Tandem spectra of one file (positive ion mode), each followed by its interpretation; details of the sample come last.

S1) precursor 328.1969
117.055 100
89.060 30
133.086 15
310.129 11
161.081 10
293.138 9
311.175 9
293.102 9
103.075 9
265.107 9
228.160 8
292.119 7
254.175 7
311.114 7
Assigned ions: 133.086 C6H13O3+, 117.055 C5H9O3+, 89.060 C4H9O2+. [M+NH4]+ of C13H26O8; a weak lead is COC(=O)COCCOCCOCCOCCOCCO or something close to it. It comes off at 231 s.
Candidates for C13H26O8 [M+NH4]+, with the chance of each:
  0.24 COC(=O)COCCOCCOCCOCCOCCO
  0.76 none of these

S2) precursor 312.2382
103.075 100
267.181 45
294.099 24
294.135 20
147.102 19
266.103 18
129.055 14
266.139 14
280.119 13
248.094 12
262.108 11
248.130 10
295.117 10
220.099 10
Losses from the precursor: C2H7N to 267.181. C14H34NO6+; most likely C14H30O6 as [M+NH4]+. No structure assigned. A better scan would help confirm this. It comes off at 231 s.

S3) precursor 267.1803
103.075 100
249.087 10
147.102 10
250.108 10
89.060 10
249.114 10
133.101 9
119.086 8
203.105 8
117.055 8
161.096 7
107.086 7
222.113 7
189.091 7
Main product ions: 147.102 C7H15O3+, 133.101 C10H13+, 119.086 C9H11+, 117.055 C5H9O3+, 103.075 C5H11O2+, 89.060 C4H9O2+. [M+H]+ of C12H26O6; a weak lead is 2,5,8,11,14,17-Hexaoxaoctadecane, COCCOCCOCCOCCOCCOC or something close to it. Likely class: Organooxygen compounds. It comes off at 232 s.
Candidates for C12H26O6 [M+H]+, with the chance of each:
  0.30 2,5,8,11,14,17-Hexaoxaoctadecane, COCCOCCOCCOCCOCCOC
  0.70 none of these

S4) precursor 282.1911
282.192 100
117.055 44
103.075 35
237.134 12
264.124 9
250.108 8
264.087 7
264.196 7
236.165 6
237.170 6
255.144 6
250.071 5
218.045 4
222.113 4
Losses from the precursor: CH3NO to 237.170, C2H7N to 237.134. Main product ions: 237.134 C10H21O6+, 117.055 C5H9O3+, 103.075 C5H11O2+. C12H28NO6+; most likely C12H24O6 as [M+NH4]+. No structure assigned. It comes off at 232 s.
Candidates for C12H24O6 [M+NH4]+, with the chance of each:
  0.48 ethyl 3-[2-[2-(2-methoxyethoxy)ethoxy]ethoxy]propanoate, CCOC(=O)CCOCCOCCOCCOC
  0.52 none of these

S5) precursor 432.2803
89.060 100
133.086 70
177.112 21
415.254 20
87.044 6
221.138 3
Losses from the precursor: NH3 to 415.254. Likely Nonaethylene glycol, OCCOCCOCCOCCOCCOCCOCCOCCOCCO (C18H38O10, [M+NH4]+). Likely class: Organooxygen compounds. It comes off at 232 s.
Candidates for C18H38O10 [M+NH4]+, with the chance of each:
  0.72 Nonaethylene glycol, OCCOCCOCCOCCOCCOCCOCCOCCOCCO
  0.28 none of these

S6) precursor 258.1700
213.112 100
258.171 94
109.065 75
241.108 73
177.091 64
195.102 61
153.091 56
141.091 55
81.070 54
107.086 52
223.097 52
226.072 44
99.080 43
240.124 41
Losses from the precursor: C2H7N to 213.112. Fragments: 213.112 C11H17O4+, 195.102 C11H15O3+, 177.091 C11H13O2+, 109.065 C7H9O+. Ion formula probably C13H24NO4+. It comes off at 234 s.
Candidates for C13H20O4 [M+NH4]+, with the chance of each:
  0.18 ethyl 2-oxo-1-(3-oxobutyl)cyclohexane-1-carboxylate, CCOC(=O)C1(CCC(C)=O)CCCCC1=O
  0.04 ethyl 2-oxo-1-(4-oxopentan-2-yl)cyclopentane-1-carboxylate, CCOC(=O)C1(C(C)CC(C)=O)CCCC1=O
  0.78 none of these

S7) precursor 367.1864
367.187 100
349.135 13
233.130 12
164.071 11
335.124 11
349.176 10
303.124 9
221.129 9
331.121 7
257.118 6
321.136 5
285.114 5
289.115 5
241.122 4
Losses from the precursor: H2O to 349.176, C6H10O4 to 221.129. Ion formula probably C18H27N2O6+. The call may need more than this one scan. It comes off at 234 s.

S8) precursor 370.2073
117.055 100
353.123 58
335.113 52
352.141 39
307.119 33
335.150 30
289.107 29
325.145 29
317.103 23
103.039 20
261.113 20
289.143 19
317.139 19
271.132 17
Ion formula probably C15H32NO9+. A better scan would help confirm this. Some main peaks are unassigned, so the spectrum may be mixed. It comes off at 235 s.

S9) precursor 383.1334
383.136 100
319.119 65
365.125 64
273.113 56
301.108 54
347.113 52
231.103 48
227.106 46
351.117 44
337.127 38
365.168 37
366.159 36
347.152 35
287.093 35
Losses from the precursor: 2 H2O to 347.113. Fragment formulas: 347.113 C18H19O7+, 301.108 C17H17O5+, 273.113 C16H17O4+. C18H23O9+; most likely C18H22O9 as [M+H]+. No structure assigned. It comes off at 236 s.

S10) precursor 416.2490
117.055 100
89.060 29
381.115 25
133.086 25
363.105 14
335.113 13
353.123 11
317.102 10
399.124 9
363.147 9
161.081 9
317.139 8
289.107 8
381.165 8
[M+NH4]+ of C17H34O10; a weak lead is COC(=O)COCCOCCOCCOCCOCCOCCOCCO or something close to it. It comes off at 236 s.
Candidates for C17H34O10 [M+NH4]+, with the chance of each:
  0.38 COC(=O)COCCOCCOCCOCCOCCOCCOCCO
  0.62 none of these

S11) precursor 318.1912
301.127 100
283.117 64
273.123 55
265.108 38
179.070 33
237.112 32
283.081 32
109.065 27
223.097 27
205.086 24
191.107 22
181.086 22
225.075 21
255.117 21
Ion formula probably C15H28NO6+. A better scan would help confirm this. It comes off at 236 s.

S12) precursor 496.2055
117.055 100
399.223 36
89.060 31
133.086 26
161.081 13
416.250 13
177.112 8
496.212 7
Fragments with one fitting formula: 161.081 C7H13O4+, 133.086 C6H13O3+, 117.055 C5H9O3+, 89.060 C4H9O2+. Often a marker: 133.086 (polyethylene glycol unit), 89.060 (polyethylene glycol unit); isomers are possible. No formula scored well. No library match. It comes off at 236 s.

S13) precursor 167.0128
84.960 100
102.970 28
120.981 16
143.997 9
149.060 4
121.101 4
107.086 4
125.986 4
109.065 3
Reads as inorganic or metal-containing ion. It comes off at 237 s.

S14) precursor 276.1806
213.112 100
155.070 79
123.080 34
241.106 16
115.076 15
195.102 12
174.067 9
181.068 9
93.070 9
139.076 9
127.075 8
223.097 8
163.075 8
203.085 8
Ion formula probably C13H26NO5+. A better scan would help confirm this. It comes off at 237 s.

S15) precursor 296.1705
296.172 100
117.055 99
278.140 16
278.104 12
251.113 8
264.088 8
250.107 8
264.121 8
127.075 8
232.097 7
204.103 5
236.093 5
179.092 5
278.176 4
C12H26NO7+; most likely C12H22O7 as [M+NH4]+. No structure assigned. A better scan would help confirm this. It comes off at 241 s.

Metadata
Source given for the study: environmental samples
Acquired on: Q Exactive
Run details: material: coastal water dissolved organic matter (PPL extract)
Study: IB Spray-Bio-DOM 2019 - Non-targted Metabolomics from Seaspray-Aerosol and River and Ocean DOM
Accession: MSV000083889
